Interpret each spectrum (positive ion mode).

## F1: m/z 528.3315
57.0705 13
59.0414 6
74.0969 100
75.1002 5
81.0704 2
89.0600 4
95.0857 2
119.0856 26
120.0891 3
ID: Tentative composition C31H46NO6+. Eluted at 9.7 min.
Peak assignments: m/z 57.0705 C4H9+; m/z 74.0969 C4H12N+; m/z 119.0856 C9H11+

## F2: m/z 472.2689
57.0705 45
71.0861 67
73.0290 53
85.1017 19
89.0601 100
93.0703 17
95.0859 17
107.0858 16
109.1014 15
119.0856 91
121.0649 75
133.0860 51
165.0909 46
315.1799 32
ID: Tentative composition C27H38NO6+. Eluted at 9.7 min.
Peak assignments: m/z 57.0705 C4H9+; m/z 71.0861 C5H11+; m/z 73.0290 C3H5O2+; m/z 85.1017 C6H13+; m/z 93.0703 C7H9+; m/z 95.0859 C7H11+; m/z 107.0858 C8H11+; m/z 109.1014 C8H13+; m/z 119.0856 C9H11+; m/z 121.0649 C8H9O+; m/z 165.0909 C10H13O2+; m/z 315.1799 C16H27O6+

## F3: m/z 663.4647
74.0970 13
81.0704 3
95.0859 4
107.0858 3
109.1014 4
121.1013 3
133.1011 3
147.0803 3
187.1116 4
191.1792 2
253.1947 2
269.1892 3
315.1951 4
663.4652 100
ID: Tentative composition C33H68NaO11+. This ion alone may not settle the call. Eluted at 9.7 min.
Peak assignments: m/z 81.0704 C6H9+; m/z 95.0859 C7H11+; m/z 107.0858 C8H11+; m/z 109.1014 C8H13+; m/z 187.1116 C13H15O+; m/z 191.1792 C14H23+; m/z 253.1947 C19H25+; m/z 315.1951 C20H27O3+; m/z 663.4652 precursor

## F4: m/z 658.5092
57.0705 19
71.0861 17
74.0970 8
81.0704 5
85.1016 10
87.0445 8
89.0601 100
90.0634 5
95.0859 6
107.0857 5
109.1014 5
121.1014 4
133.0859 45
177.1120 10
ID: Tentative composition C33H72NO11+. This scan alone may not settle the call. Eluted at 9.7 min.
Chance of each structure for C33H68O11 [M+NH4]+: C13-Alcohol-10-ethoxylate, CCCCCCCCCCCCCOCCOCCOCCOCCOCCOCCOCCOCCOCCOCCO (10%); other (90%)
Peak assignments: m/z 57.0705 C4H9+; m/z 71.0861 C5H11+; m/z 81.0704 C6H9+; m/z 85.1016 C6H13+; m/z 87.0445 C4H7O2+; m/z 89.0601 C4H9O2+; m/z 95.0859 C7H11+; m/z 107.0857 C8H11+; m/z 109.1014 C8H13+; m/z 177.1120 C8H17O4+

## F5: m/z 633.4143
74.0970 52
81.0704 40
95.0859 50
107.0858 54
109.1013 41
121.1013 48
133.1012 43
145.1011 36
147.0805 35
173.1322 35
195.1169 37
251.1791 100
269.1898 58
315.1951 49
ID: Tentative composition C40H57O6+. Eluted at 9.7 min.
Chance of each structure for C20H28O3 [2M+H]+: CC(C)(O)c1ccc2c(c1)CCC1C(C)(C(=O)O)CCCC21C (30%); CC(C)c1ccc2c(c1)C(O)CC1C(C)(C(=O)O)CCCC21C (6%); other (64%)
Peak assignments: m/z 81.0704 C6H9+; m/z 95.0859 C7H11+; m/z 107.0858 C8H11+; m/z 109.1013 C8H13+; m/z 195.1169 C15H15+; m/z 251.1791 C19H23+; m/z 269.1898 C19H25O+; m/z 315.1951 C20H27O3+

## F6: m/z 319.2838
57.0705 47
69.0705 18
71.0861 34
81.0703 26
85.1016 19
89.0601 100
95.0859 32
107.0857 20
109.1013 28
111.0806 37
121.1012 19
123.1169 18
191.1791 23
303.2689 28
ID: Tentative composition C18H39O4+. Eluted at 9.7 min.
Peak assignments: m/z 57.0705 C4H9+; m/z 69.0705 C5H9+; m/z 71.0861 C5H11+; m/z 81.0703 C6H9+; m/z 85.1016 C6H13+; m/z 95.0859 C7H11+; m/z 107.0857 C8H11+; m/z 109.1013 C8H13+; m/z 111.0806 C7H11O+

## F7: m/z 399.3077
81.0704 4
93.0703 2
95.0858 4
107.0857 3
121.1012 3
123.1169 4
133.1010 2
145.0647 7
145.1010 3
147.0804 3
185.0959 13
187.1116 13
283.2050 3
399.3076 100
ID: Tentative composition C21H44NaO5+. This ion alone may not settle the call. Eluted at 9.7 min.

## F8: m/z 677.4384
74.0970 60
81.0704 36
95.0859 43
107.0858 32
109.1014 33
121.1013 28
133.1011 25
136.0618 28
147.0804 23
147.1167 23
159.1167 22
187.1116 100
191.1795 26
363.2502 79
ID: Low-mass fragments fit 136.0618 C5H6N5+, 109.1014 C8H13+, 107.0858 C8H11+, 95.0859 C7H11+, 81.0704 C6H9+, 74.0970 C4H12N+. Often a marker: 136.0618 (protonated adenine); isomers are possible. Eluted at 9.8 min.

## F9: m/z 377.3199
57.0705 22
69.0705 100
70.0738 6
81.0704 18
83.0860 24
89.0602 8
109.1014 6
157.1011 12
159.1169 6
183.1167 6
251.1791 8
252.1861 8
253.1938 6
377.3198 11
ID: Likely formula C28H44O2 ([M+H-2H2O]+, ion C28H41+). Eluted at 9.8 min.
Chance of each structure for C28H44O2 [M+H-2H2O]+: 5,6-Epoxyergosterol, CC(C)C(C)C=CC(C)C1CCC2C3=CC4OC45CC(O)CCC5(C)C3CCC21C (14%); CC(C)C(C)C=CC(C)C1CCC2C3=CCC4(O)CC(O)CCC4(C)C3=CCC21C (in silico) (4%); CC(C)C(C)C=CC(C)C1CCC2C3=CC(O)C4=CC(O)CCC4(C)C3CCC21C (in silico) (4%); other (78%)
Peak assignments: m/z 57.0705 C4H9+; m/z 69.0705 C5H9+; m/z 81.0704 C6H9+; m/z 83.0860 C6H11+; m/z 109.1014 C8H13+; m/z 183.1167 C14H15+; m/z 251.1791 C19H23+; m/z 377.3198 precursor

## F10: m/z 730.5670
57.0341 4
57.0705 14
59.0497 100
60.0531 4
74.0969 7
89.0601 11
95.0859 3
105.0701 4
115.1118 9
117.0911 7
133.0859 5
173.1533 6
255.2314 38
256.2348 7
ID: Likely formula C37H76O12 ([M+NH4]+, ion C37H80NO12+). Eluted at 9.8 min.
Chance of each structure for C37H76O12 [M+NH4]+: CCCCOCC(C)OCC(C)OCC(C)OCC(C)OCC(C)OCC(C)OCC(C)OCC(C)OCC(C)OCC(C)OCC(C)O (20%); CCCCOC(C)COC(C)COC(C)COC(C)COC(C)COC(C)COC(C)COC(C)COC(C)COC(C)COC(C)CO (11%); other (69%)
Peak assignments: m/z 57.0341 C3H5O+; m/z 57.0705 C4H9+; m/z 59.0497 C3H7O+; m/z 89.0601 C4H9O2+; m/z 105.0701 C8H9+; m/z 115.1118 C7H15O+; m/z 117.0911 C6H13O2+; m/z 173.1533 C10H21O2+; m/z 255.2314 C16H31O2+

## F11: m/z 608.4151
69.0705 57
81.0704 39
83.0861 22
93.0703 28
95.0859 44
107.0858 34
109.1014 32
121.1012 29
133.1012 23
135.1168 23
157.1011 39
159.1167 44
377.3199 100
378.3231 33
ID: The ion is C34H58NO8+. Eluted at 9.8 min.
Peak assignments: m/z 69.0705 C5H9+; m/z 81.0704 C6H9+; m/z 83.0861 C6H11+; m/z 93.0703 C7H9+; m/z 95.0859 C7H11+; m/z 107.0858 C8H11+; m/z 109.1014 C8H13+

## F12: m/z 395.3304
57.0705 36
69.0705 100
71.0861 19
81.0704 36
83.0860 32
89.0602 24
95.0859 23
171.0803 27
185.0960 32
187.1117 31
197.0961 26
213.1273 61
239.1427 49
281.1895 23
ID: Tentative composition C28H43O+. Eluted at 9.8 min.
Chance of each structure for C28H46O3 [M+H-2H2O]+: Cerevisterol, CC(C)C(C)C=CC(C)C1CCC2C3=CC(O)C4(O)CC(O)CCC4(C)C3CCC21C (30%); 24-methylene-cholest-5-en-3beta,7beta,19-triol, C=C(CCC(C)C1CCC2C3C(O)C=C4CC(O)CCC4(CO)C3CCC12C)C(C)C (10%); C=C(CCC(C)C1C(O)CC2C3C(O)C=C4CC(O)CCC4(C)C3CCC21C)C(C)C (6%); Stylisterol A, CC(C)C(C)C=CC(C)C1CCC2C1(C)CCC1C3(C)CCC(O)CC3=CC(O)C12O (3%); other (51%)
Peak assignments: m/z 57.0705 C4H9+; m/z 69.0705 C5H9+; m/z 71.0861 C5H11+; m/z 81.0704 C6H9+; m/z 83.0860 C6H11+; m/z 95.0859 C7H11+; m/z 171.0803 C12H11O+; m/z 185.0960 C13H13O+; m/z 187.1117 C13H15O+; m/z 197.0961 C14H13O+; m/z 213.1273 C15H17O+; m/z 239.1427 C17H19O+; m/z 281.1895 C20H25O+

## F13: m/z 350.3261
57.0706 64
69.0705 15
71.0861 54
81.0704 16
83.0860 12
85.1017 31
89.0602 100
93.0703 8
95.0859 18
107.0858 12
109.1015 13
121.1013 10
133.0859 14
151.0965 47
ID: [M+NH4]+ of C19H40O4; a weak lead is 2-[2-(2-tridecoxyethoxy)ethoxy]ethanol, CCCCCCCCCCCCCOCCOCCOCCO or something close to it. Likely class: Organooxygen compounds. Eluted at 9.8 min.
Chance of each structure for C19H40O4 [M+NH4]+: 2-[2-(2-tridecoxyethoxy)ethoxy]ethanol, CCCCCCCCCCCCCOCCOCCOCCO (41%); 2-[2-[2-(11-methyldodecoxy)ethoxy]ethoxy]ethanol, CC(C)CCCCCCCCCCOCCOCCOCCO (4%); other (55%)
Peak assignments: m/z 57.0706 C4H9+; m/z 69.0705 C5H9+; m/z 71.0861 C5H11+; m/z 81.0704 C6H9+; m/z 83.0860 C6H11+; m/z 85.1017 C6H13+; m/z 93.0703 C7H9+; m/z 95.0859 C7H11+; m/z 107.0858 C8H11+; m/z 109.1015 C8H13+; m/z 151.0965 C6H15O4+

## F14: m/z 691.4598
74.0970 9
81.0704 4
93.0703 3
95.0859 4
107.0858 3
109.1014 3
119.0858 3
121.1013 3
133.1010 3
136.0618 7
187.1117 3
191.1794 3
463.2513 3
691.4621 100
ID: Low-mass fragments fit 136.0618 C5H6N5+, 119.0858 C9H11+, 109.1014 C8H13+, 107.0858 C8H11+, 95.0859 C7H11+, 93.0703 C7H9+, 81.0704 C6H9+, 74.0970 C4H12N+. Often a marker: 136.0618 (protonated adenine); isomers are possible. Tentative formulas, best first: C32H63N6O10+ (92% of fragment height). Eluted at 9.8 min.

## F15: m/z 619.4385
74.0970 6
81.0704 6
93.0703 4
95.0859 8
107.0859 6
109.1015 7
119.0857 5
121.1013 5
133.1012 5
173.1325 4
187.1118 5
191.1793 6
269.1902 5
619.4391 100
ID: Likely formula C31H64O10 ([M+Na]+, ion C31H64NaO10+). This ion alone may not settle the call. Eluted at 9.8 min.
Peak assignments: m/z 81.0704 C6H9+; m/z 93.0703 C7H9+; m/z 95.0859 C7H11+; m/z 107.0859 C8H11+; m/z 109.1015 C8H13+; m/z 119.0857 C9H11+; m/z 187.1118 C13H15O+; m/z 191.1793 C14H23+; m/z 269.1902 C19H25O+; m/z 619.4391 precursor

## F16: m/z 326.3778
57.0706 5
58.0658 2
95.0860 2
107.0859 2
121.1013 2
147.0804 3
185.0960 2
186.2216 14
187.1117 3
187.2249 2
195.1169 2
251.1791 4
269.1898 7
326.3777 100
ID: The ion is C22H48N+. Eluted at 9.8 min.

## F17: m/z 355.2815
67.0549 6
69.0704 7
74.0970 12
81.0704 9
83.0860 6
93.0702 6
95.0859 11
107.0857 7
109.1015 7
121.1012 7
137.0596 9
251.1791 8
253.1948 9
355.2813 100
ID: Tentative composition C19H40NaO4+. This ion alone may not settle the call. Eluted at 9.9 min.
Peak assignments: m/z 67.0549 C5H7+; m/z 69.0704 C5H9+; m/z 81.0704 C6H9+; m/z 83.0860 C6H11+; m/z 93.0702 C7H9+; m/z 95.0859 C7H11+; m/z 107.0857 C8H11+; m/z 109.1015 C8H13+; m/z 355.2813 precursor

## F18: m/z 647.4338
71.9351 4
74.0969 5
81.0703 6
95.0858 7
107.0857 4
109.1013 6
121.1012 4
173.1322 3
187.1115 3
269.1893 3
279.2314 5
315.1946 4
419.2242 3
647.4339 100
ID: Low-mass fragments fit 109.1013 C8H13+, 107.0857 C8H11+, 95.0858 C7H11+, 81.0703 C6H9+, 74.0969 C4H12N+. Eluted at 9.9 min.

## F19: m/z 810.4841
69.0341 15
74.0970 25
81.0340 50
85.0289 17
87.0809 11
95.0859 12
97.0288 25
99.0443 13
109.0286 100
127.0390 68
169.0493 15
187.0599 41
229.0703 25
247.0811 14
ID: Tentative composition C39H72NO16+. Eluted at 9.9 min.
Peak assignments: m/z 69.0341 C4H5O+; m/z 81.0340 C5H5O+; m/z 85.0289 C4H5O2+; m/z 87.0809 C5H11O+; m/z 95.0859 C7H11+; m/z 97.0288 C5H5O2+; m/z 99.0443 C5H7O2+; m/z 109.0286 C6H5O2+; m/z 127.0390 C6H7O3+; m/z 169.0493 C8H9O4+; m/z 187.0599 C8H11O5+; m/z 229.0703 C10H13O6+; m/z 247.0811 C10H15O7+

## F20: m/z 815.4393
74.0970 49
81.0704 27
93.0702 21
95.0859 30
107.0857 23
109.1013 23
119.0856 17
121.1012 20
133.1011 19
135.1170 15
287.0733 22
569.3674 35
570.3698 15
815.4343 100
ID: Low-mass fragments fit 119.0856 C9H11+, 109.1013 C8H13+, 107.0857 C8H11+, 95.0859 C7H11+, 93.0702 C7H9+, 81.0704 C6H9+, 74.0970 C4H12N+. Eluted at 9.9 min.

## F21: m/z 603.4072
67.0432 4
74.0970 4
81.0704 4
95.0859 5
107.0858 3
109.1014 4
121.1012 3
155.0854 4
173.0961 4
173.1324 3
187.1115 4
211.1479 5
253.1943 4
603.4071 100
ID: Low-mass fragments fit 155.0854 C12H11+, 109.1014 C8H13+, 107.0858 C8H11+, 95.0859 C7H11+, 81.0704 C6H9+, 74.0970 C4H12N+. Eluted at 9.9 min.

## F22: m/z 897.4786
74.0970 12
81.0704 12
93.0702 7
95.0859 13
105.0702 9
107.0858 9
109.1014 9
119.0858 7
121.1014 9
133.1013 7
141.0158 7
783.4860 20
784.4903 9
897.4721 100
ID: Low-mass fragments fit 119.0858 C9H11+, 109.1014 C8H13+, 107.0858 C8H11+, 105.0702 C8H9+, 95.0859 C7H11+, 93.0702 C7H9+, 81.0704 C6H9+, 74.0970 C4H12N+. Eluted at 9.9 min.

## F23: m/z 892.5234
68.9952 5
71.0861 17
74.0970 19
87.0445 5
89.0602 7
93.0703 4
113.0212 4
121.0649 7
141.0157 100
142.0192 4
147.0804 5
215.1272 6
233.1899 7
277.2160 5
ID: Low-mass fragments fit 121.0649 C8H9O+, 89.0602 C4H9O2+, 87.0445 C4H7O2+, 74.0970 C4H12N+. Eluted at 9.9 min.

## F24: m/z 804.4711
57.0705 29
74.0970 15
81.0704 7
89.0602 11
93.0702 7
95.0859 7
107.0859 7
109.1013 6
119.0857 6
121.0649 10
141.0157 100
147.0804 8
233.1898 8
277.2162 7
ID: Low-mass fragments fit 121.0649 C8H9O+, 119.0857 C9H11+, 109.1013 C8H13+, 107.0859 C8H11+, 95.0859 C7H11+, 93.0702 C7H9+, 89.0602 C4H9O2+, 81.0704 C6H9+, 74.0970 C4H12N+. Eluted at 9.9 min.

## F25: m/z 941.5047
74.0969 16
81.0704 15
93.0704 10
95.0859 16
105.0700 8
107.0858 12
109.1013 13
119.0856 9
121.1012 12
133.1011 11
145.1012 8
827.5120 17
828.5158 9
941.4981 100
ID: Low-mass fragments fit 119.0856 C9H11+, 109.1013 C8H13+, 107.0858 C8H11+, 105.0700 C8H9+, 95.0859 C7H11+, 93.0704 C7H9+, 81.0704 C6H9+, 74.0969 C4H12N+. Eluted at 9.9 min.

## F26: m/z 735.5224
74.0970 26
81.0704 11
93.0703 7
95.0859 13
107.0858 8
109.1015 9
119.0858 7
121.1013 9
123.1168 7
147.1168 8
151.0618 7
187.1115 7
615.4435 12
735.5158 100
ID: Low-mass fragments fit 151.0618 C6H7N4O+, 119.0858 C9H11+, 109.1015 C8H13+, 107.0858 C8H11+, 95.0859 C7H11+, 93.0703 C7H9+, 81.0704 C6H9+. Eluted at 9.9 min.

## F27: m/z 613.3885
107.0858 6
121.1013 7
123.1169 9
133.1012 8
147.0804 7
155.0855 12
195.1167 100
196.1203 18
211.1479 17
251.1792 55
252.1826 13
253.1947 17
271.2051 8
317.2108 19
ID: Tentative formulas, best first: C40H53O5+ (85% of fragment height). If right, neutral C40H52O5, [M+H]+. If C40H53O5+: fragments: 317.2108 C20H29O3+, 271.2051 C19H27O+, 253.1947 C19H25+, 251.1792 C19H23+, 211.1479 C16H19+, 195.1167 C15H15+, 155.0855 C12H11+, 107.0858 C8H11+. Eluted at 9.9 min.

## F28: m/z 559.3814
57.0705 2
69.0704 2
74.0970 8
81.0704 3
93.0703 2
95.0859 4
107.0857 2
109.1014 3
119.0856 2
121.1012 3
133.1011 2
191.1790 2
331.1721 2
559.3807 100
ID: Tentative composition C28H56NaO9+. This ion alone may not settle the call. Eluted at 9.9 min.
Peak assignments: m/z 57.0705 C4H9+; m/z 69.0704 C5H9+; m/z 81.0704 C6H9+; m/z 93.0703 C7H9+; m/z 95.0859 C7H11+; m/z 107.0857 C8H11+; m/z 109.1014 C8H13+; m/z 119.0856 C9H11+; m/z 191.1790 C14H23+; m/z 559.3807 precursor

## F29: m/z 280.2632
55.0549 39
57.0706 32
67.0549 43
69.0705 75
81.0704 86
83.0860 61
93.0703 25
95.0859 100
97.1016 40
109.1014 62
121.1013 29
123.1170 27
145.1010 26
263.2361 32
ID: Tentatively the lipid FA 18:2 amide (C18H33NO, [M+H]+). Eluted at 9.9 min.
Peak assignments: m/z 55.0549 C4H7+; m/z 57.0706 C4H9+; m/z 67.0549 C5H7+; m/z 69.0705 C5H9+; m/z 81.0704 C6H9+; m/z 83.0860 C6H11+; m/z 93.0703 C7H9+; m/z 95.0859 C7H11+; m/z 97.1016 C7H13+; m/z 109.1014 C8H13+

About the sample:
Source given for the study: environmental samples
Instrument: Q Exactive HF
Preparation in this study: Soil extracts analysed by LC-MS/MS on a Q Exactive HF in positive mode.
Material: forest soil
Setting: forest
Method: positive mode LC-MS/MS, Q Exactive HF
Study: Tuebingen Forest Soil Meta-Metabolome
Accession: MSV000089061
